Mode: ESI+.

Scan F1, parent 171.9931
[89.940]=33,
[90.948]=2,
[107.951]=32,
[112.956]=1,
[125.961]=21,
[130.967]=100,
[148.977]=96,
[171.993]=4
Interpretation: Likely inorganic or metal-containing ion. tR 3.0 min.

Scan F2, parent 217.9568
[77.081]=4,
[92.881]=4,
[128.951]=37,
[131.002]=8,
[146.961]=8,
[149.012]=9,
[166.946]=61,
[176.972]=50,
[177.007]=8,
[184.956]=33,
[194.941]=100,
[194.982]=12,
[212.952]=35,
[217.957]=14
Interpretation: Likely inorganic or metal-containing ion. tR 3.0 min.

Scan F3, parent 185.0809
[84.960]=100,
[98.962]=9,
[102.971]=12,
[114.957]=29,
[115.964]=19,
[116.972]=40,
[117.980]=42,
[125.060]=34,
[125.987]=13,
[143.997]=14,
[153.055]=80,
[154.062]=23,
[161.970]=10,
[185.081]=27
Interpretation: C9H13O4+; most likely C9H12O4 as [M+H]+. No structure assigned. Much of the strong signal is not assigned to this ion. tR 3.1 min.

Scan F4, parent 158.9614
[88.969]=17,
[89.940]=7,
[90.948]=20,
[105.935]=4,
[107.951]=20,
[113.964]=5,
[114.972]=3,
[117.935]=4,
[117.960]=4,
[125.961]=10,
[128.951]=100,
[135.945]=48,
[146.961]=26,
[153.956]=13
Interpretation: Likely inorganic or metal-containing ion. tR 3.1 min.

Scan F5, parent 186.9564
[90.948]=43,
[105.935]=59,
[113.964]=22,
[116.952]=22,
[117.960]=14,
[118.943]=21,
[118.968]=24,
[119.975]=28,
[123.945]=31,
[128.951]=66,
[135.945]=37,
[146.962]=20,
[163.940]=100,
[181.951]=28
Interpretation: Likely inorganic or metal-containing ion. tR 3.1 min.

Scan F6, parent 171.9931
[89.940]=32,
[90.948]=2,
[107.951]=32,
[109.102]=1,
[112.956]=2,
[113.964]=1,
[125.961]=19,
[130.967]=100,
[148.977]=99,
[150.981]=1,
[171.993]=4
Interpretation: Likely inorganic or metal-containing ion. tR 3.1 min.

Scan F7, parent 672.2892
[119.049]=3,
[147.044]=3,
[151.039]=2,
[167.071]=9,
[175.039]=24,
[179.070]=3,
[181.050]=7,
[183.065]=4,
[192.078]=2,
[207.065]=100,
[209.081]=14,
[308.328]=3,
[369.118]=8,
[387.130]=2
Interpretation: Candidate ion formulas, none certain: C35H43N3NaO9+ 0.09. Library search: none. tR 3.2 min.

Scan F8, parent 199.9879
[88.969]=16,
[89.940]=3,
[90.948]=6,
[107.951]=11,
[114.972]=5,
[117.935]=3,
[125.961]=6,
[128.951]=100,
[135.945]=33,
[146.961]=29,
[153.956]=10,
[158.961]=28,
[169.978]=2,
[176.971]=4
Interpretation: Likely inorganic or metal-containing ion. tR 3.2 min.

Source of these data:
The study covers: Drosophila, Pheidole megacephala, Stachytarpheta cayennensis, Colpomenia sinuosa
Acquired on: Q Exactive
Method: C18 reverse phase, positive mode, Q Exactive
Latitude and longitude as deposited: 21.63 N, 158.05 W
Extract: methanol-water (7:3)
Dataset: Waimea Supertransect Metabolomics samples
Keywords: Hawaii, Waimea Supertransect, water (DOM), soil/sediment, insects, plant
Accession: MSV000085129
